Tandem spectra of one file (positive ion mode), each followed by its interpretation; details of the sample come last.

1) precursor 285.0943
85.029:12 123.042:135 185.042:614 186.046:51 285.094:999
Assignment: Best ion formula, uncertain: C11H18NaO7+. Eluted at 71 s.
Ranked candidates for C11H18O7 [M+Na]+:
  CC(C)=CC(=O)OC1OC(CO)C(O)C(O)C1O 0.12
  CC=C(C)C(=O)OC1OC(CO)C(O)C(O)C1O (in silico) 0.05
  none of these 0.83
Assigned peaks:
  123.042: C5H8NaO2+
  185.042: C6H10NaO5+
  285.094: C11H18NaO7+ precursor

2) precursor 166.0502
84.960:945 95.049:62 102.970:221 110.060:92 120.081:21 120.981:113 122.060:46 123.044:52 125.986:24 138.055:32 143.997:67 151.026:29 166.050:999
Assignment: Reads as calcium adduct ion (CaC2H12N3O3+). Eluted at 72 s.

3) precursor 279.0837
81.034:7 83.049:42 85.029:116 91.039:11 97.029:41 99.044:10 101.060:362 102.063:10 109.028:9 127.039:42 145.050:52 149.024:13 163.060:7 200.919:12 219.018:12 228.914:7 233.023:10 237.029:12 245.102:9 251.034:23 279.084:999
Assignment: Tentatively phenylglucoside, OCC1OC(Oc2ccccc2)C(O)C(O)C1O or a related isomer (C12H16O6, [M+Na]+). Another ion of the same compound would help confirm this. Eluted at 72 s.
Assigned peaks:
  83.049: C5H7O+
  85.029: C4H5O2+
  97.029: C5H5O2+
  101.060: C5H9O2+
  127.039: C6H7O3+
  145.050: C6H9O4+
  279.084: C12H16NaO6+ precursor

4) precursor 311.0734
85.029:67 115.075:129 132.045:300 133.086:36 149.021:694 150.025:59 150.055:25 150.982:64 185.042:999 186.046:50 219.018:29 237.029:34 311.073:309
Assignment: C12H16NaO8+; most likely C12H16O8 as [M+Na]+. No structure assigned. Eluted at 70 s.
Assigned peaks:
  85.029: C4H5O2+
  115.075: C6H11O2+
  149.021: C6H6NaO3+
  185.042: C6H10NaO5+
  311.073: C12H16NaO8+ precursor

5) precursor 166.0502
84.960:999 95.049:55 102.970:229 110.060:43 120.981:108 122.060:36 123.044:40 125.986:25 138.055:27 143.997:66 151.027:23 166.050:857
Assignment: Reads as calcium adduct ion (CaC2H12N3O3+). Eluted at 77 s.

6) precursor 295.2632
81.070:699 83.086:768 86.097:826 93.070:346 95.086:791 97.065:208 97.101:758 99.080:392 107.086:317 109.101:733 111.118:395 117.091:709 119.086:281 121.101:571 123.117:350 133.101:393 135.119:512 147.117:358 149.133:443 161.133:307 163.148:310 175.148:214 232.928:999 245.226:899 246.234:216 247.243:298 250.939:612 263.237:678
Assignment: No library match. No formula scored well. Losses from the precursor: CH4O to 263.237. Small ions: 163.148 C12H19+, 149.133 C11H17+, 123.117 C9H15+, 121.101 C9H13+, 117.091 C6H13O2+, 109.101 C8H13+, 107.086 C8H11+, 97.101 C7H13+, 97.065 C6H9O+, 95.086 C7H11+, 93.070 C7H9+, 86.097 C5H12N+, 83.086 C6H11+, 81.070 C6H9+. Often a marker: 86.097 (leucine or isoleucine immonium); isomers are possible. Eluted at 78 s.

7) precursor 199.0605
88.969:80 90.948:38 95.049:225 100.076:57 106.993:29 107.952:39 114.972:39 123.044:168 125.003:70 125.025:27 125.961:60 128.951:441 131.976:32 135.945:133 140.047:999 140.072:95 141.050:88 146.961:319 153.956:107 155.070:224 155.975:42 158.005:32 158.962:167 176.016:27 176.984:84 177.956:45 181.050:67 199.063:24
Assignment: Tentatively Syringic acid, COc1cc(C(=O)O)cc(OC)c1O or a related isomer (C9H10O5, [M+H]+). Class: Benzene and substituted derivatives. Eluted at 78 s.
Ranked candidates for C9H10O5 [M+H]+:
  Syringic acid, COc1cc(C(=O)O)cc(OC)c1O 0.42
  3-Hydroxy-4,5-dimethoxybenzoic acid, COc1cc(C(=O)O)cc(O)c1OC 0.18
  none of these 0.40
Assigned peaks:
  95.049: C6H7O+
  123.044: C7H7O2+ (C2H4O3 lost)
  140.047: C7H8O3+•
  155.070: C8H11O3+ (CO2 lost)
  181.050: C9H9O4+ (H2O lost)

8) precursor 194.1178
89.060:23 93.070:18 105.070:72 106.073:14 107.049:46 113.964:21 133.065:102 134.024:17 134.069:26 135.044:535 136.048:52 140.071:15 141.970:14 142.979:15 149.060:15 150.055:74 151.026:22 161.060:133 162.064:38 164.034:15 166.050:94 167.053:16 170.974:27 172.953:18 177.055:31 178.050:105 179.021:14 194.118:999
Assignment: C11H16NO2+; most likely C11H15NO2 as [M+H]+. No structure assigned. Eluted at 73 s.
Assigned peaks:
  105.070: C8H9+ (C3H7NO2 lost)
  107.049: C7H7O+ (C4H9NO lost)
  133.065: C9H9O+ (C2H7NO lost)
  135.044: C8H7O2+ (C3H9N lost)
  150.055: C8H8NO2+ (C3H8 lost)
  194.118: C11H16NO2+ precursor

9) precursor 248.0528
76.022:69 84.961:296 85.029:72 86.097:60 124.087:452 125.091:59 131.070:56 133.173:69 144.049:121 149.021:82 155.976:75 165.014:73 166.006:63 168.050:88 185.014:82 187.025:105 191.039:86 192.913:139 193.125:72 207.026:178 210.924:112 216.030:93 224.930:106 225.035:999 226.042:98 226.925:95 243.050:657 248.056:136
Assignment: Reads as iron adduct ion (FeC9H20O2S+). Eluted at 74 s.

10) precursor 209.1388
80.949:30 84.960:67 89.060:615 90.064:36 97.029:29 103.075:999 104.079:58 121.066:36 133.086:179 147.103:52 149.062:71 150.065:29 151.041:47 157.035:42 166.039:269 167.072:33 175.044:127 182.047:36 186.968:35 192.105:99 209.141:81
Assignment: Tentatively COCCOCCOCCOCCO (C9H20O5, [M+H]+). Class: Organooxygen compounds. Eluted at 76 s.
Ranked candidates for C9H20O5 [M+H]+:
  COCCOCCOCCOCCO 0.52
  none of these 0.48
Assigned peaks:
  89.060: C4H9O2+
  103.075: C5H11O2+
  133.086: C6H13O3+ (C3H8O2 lost)
  209.141: C9H21O5+ precursor

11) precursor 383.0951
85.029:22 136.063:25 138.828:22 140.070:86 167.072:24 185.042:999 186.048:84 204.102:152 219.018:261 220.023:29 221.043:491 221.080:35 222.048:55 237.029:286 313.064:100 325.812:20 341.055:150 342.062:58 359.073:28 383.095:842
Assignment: [M+Na]+ of C15H20O10; probably Benzoic acid + 1O, 2MeO, O-Hex, COc1cc(C(=O)OC2OC(CO)C(O)C(O)C2O)cc(OC)c1O or a near isomer. Eluted at 74 s.
Ranked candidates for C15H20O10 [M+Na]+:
  Benzoic acid + 1O, 2MeO, O-Hex, COc1cc(C(=O)OC2OC(CO)C(O)C(O)C2O)cc(OC)c1O 0.06
  Glucosyringic acid, COc1cc(C(=O)O)cc(OC)c1OC1OC(CO)C(O)C(O)C1O 0.05
  COc1cc(C(=O)OC2OC(CO)C(O)C(O)C2O)cc(O)c1OC 0.03
  none of these 0.86
Assigned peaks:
  185.042: C6H10NaO5+
  221.043: C9H10NaO5+
  383.095: C15H20NaO10+ precursor

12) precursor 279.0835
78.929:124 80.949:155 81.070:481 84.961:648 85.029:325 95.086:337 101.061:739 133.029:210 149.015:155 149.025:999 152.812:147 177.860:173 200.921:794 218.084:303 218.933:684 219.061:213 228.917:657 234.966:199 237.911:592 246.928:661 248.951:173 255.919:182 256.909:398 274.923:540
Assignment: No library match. No formula scored well. Small ions: 101.061 C5H9O2+, 95.086 C7H11+, 85.029 C4H5O2+, 81.070 C6H9+. Eluted at 78 s.

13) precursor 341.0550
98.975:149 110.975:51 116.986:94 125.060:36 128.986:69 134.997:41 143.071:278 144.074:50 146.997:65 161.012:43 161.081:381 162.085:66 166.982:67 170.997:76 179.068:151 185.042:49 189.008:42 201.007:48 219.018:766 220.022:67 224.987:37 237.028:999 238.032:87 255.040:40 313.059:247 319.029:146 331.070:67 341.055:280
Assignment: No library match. Ranked ion formulas (unconfirmed): C12H13N4O6S+ 0.62. Top candidate: [M+H]+ of C12H12N4O6S. If C12H13N4O6S+: fragments: 313.059 C11H13N4O5S+, 237.028 C5H9N4O5S+, 219.018 C5H7N4O4S+, 201.007 C5H5N4O3S+, 189.008 C4H5N4O3S+, 110.975 CH3O4S+, 98.975 H3O4S+. Losses from the precursor: CO to 313.059. Eluted at 74 s.

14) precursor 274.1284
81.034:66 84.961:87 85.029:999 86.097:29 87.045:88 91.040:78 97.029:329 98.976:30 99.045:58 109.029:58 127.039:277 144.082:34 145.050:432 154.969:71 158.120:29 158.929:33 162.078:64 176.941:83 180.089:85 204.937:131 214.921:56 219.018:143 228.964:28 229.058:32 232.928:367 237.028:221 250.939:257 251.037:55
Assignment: Tentatively phenylglucoside, OCC1OC(Oc2ccccc2)C(O)C(O)C1O or a related isomer (C12H16O6, [M+NH4]+). Eluted at 75 s.
Ranked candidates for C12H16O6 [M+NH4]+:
  phenylglucoside, OCC1OC(Oc2ccccc2)C(O)C(O)C1O 0.65
  none of these 0.35
Assigned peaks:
  81.034: C5H5O+
  85.029: C4H5O2+
  87.045: C4H7O2+
  91.040: C3H7O3+
  97.029: C5H5O2+
  109.029: C6H5O2+
  127.039: C6H7O3+
  145.050: C6H9O4+

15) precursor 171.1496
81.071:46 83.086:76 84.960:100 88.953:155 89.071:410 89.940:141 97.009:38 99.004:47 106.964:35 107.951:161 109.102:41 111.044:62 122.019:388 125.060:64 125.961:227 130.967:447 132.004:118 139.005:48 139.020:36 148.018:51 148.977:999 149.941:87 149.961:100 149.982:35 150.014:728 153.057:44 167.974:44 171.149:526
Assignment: Best ion formula, uncertain: C9H19N2O+. This scan alone may not settle the call. Much of the strong signal is not assigned to this ion. Eluted at 77 s.

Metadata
Sample origin: Zea mays with Bacillus subtilis
MS platform: Q-Exactive
Preparation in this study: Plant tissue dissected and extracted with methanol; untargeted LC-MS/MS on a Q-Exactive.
Treatment: Bacillus subtilis inoculation
Extract: methanol
Material: corn plant tissue
Data set: Corn-Bacillus Interaction V
Keywords: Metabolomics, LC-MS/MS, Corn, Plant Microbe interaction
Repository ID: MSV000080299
